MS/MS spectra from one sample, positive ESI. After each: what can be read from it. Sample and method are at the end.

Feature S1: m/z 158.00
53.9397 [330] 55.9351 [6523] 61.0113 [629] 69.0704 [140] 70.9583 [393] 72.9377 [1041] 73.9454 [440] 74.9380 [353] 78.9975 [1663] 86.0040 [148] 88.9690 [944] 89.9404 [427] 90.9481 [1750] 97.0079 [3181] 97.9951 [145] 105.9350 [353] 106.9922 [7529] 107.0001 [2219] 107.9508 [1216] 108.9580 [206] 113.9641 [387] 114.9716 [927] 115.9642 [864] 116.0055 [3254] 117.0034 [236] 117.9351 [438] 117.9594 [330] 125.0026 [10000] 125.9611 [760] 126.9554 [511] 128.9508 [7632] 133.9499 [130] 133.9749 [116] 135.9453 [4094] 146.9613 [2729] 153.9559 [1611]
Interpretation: Reads as inorganic or metal-containing ion. Estimated probability 0.80. RT 86 s.

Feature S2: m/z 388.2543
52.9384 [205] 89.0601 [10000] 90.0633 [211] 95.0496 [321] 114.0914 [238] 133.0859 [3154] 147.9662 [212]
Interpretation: By mass alone: 89.0601 C4H9O2+. No formula scored well. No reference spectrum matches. RT 94 s.

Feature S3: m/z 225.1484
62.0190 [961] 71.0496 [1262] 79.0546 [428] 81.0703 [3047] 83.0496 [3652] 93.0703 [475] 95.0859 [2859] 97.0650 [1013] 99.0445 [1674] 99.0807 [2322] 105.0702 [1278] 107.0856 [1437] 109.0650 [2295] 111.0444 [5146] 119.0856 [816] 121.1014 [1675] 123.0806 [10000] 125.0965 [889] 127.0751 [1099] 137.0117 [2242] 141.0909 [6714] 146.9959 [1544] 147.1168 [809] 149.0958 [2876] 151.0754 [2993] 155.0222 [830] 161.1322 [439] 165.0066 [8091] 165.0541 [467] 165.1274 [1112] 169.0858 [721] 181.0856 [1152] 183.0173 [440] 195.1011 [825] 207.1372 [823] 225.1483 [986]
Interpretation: By mass alone: 165.1274 C11H17O+, 149.0958 C10H13O+, 147.1168 C11H15+, 141.0909 C8H13O2+, 127.0751 C7H11O2+, 125.0965 C8H13O+, 123.0806 C8H11O+, 119.0856 C9H11+, 111.0444 C6H7O2+, 109.0650 C7H9O+, 107.0856 C8H11+, 105.0702 C8H9+, 99.0807 C6H11O+, 99.0445 C5H7O2+, 97.0650 C6H9O+, 95.0859 C7H11+, 83.0496 C5H7O+, 81.0703 C6H9+, 71.0496 C4H7O+. No formula scored well. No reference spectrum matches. RT 92 s.

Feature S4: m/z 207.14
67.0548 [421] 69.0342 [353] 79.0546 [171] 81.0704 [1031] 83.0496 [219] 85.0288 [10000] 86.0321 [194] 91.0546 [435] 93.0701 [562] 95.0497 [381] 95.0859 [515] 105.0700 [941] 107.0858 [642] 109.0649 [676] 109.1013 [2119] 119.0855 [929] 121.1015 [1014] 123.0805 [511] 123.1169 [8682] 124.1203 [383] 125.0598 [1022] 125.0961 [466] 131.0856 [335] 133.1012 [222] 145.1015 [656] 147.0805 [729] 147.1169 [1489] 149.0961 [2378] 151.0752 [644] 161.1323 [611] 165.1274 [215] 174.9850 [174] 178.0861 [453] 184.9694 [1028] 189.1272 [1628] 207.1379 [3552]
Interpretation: By mass alone: 147.1169 C11H15+, 145.1015 C11H13+, 125.0598 C7H9O2+, 123.1169 C9H15+, 109.1013 C8H13+, 109.0649 C7H9O+, 107.0858 C8H11+, 105.0700 C8H9+, 95.0859 C7H11+, 93.0701 C7H9+, 85.0288 C4H5O2+, 81.0704 C6H9+. No formula scored well. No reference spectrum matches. RT 94 s.

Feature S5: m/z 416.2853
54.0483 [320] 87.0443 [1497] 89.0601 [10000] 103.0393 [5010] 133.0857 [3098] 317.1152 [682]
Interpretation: By mass alone: 103.0393 C4H7O3+, 89.0601 C4H9O2+, 87.0443 C4H7O2+. No formula scored well. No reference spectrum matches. RT 96 s.

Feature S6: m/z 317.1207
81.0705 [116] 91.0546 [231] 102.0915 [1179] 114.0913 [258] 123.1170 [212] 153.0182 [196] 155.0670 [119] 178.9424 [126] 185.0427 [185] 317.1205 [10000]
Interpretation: By mass alone: 123.1170 C9H15+, 114.0913 C6H12NO+, 102.0915 C5H12NO+, 91.0546 C7H7+. No formula scored well. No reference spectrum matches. RT 92 s.

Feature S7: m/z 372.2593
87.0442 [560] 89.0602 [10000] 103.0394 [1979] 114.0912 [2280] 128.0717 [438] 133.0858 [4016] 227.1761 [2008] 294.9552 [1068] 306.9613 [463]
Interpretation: By mass alone: 114.0912 C6H12NO+, 103.0394 C4H7O3+, 89.0602 C4H9O2+, 87.0442 C4H7O2+. No formula scored well. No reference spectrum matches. RT 83 s.

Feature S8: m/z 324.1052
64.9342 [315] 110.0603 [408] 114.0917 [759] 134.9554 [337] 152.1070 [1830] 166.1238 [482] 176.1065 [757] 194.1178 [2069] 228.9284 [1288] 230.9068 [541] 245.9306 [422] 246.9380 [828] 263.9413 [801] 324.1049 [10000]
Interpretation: By mass alone: 152.1070 C9H14NO+, 114.0917 C6H12NO+, 110.0603 C6H8NO+. No formula scored well. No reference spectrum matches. RT 91 s.

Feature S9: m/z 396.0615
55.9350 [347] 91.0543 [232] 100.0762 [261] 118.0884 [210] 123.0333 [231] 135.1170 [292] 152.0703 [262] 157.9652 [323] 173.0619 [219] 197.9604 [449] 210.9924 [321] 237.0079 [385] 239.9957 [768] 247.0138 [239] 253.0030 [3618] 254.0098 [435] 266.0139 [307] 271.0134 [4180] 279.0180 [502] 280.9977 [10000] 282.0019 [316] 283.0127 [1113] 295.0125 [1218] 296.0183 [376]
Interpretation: Probably not a sample metabolite as such: iron adduct ion, FeC15H20N2O7+. Estimated probability 0.51. RT 91 s.

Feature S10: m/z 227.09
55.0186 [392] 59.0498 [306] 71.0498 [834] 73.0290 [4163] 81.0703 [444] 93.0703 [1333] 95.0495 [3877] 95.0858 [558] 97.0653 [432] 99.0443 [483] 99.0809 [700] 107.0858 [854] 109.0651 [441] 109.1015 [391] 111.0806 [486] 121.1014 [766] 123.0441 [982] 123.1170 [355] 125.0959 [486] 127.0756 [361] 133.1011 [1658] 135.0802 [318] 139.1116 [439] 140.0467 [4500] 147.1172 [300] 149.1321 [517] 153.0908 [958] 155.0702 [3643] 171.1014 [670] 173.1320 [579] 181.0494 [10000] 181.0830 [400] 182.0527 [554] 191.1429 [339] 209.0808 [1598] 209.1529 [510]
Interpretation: By mass alone: 171.1014 C9H15O3+, 155.0702 C8H11O3+, 123.0441 C7H7O2+, 107.0858 C8H11+, 99.0809 C6H11O+, 95.0858 C7H11+, 95.0495 C6H7O+, 93.0703 C7H9+, 73.0290 C3H5O2+, 71.0498 C4H7O+. No formula scored well. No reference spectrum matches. RT 96 s.

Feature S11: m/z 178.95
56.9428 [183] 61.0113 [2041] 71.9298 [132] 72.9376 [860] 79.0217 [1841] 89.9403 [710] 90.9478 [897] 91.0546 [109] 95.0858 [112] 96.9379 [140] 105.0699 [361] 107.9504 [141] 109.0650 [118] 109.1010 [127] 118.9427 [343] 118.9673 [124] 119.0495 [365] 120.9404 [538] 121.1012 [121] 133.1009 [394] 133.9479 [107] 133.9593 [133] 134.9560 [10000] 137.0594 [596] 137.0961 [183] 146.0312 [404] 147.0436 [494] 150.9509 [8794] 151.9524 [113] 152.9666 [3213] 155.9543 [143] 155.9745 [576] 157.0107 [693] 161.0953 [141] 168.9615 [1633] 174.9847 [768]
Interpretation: Reads as inorganic or metal-containing ion. Estimated probability 0.80. RT 96 s.

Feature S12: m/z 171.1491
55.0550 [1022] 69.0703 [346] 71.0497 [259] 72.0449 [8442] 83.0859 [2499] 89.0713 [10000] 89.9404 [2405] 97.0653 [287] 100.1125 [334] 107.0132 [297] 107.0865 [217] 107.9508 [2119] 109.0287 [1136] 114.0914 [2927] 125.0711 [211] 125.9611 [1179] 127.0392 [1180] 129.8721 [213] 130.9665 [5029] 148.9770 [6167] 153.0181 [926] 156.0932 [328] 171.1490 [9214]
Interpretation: By mass alone: 114.0914 C6H12NO+, 89.0713 C3H9N2O+, 83.0859 C6H11+, 72.0449 C3H6NO+. No formula scored well. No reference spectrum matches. RT 89 s.

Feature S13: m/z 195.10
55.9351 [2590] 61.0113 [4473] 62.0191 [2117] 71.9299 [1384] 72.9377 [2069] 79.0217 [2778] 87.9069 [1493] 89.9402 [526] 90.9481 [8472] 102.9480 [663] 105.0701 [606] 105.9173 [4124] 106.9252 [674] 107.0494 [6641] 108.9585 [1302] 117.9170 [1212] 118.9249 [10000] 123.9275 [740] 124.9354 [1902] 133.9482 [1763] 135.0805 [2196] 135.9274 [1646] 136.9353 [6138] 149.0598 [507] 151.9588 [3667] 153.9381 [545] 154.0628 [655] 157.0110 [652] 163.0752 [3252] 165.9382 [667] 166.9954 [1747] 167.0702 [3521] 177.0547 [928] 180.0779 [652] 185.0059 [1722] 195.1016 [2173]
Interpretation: By mass alone: 135.0805 C9H11O+, 107.0494 C7H7O+, 105.0701 C8H9+. No formula scored well. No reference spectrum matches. RT 97 s.

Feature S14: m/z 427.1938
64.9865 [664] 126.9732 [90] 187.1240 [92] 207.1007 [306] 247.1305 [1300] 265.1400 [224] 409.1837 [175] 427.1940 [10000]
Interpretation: No formula scored well. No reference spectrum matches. RT 86 s.

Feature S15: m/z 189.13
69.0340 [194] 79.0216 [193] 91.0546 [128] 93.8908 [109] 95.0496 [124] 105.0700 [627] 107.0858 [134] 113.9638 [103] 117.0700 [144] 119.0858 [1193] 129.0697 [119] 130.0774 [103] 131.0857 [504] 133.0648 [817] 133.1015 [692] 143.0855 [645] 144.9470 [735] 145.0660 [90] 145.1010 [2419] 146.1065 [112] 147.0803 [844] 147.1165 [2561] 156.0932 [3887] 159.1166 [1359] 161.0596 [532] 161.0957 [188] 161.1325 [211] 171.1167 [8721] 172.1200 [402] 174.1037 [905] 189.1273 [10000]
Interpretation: No formula scored well. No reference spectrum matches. RT 94 s.

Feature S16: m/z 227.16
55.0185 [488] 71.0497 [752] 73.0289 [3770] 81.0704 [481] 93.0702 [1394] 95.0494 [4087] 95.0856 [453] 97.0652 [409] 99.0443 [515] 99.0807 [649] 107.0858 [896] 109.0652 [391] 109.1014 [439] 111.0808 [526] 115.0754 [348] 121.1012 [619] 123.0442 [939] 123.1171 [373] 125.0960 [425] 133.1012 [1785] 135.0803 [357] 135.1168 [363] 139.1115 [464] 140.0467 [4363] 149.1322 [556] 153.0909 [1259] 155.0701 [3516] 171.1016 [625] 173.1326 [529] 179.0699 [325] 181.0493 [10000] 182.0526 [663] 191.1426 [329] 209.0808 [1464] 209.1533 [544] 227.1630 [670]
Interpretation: No formula scored well. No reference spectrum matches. RT 96 s.

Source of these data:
Organism: Euphorbiaceae
Acquired on: Q-Exactive Plus
Preparation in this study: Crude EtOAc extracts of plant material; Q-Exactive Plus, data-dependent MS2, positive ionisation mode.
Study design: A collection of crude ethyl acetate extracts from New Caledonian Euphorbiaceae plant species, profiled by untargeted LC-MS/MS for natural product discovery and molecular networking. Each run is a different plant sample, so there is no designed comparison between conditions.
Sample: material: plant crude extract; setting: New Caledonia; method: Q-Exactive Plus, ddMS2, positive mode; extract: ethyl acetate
Project: New Caledonian Euphorbiaceae part1
Repository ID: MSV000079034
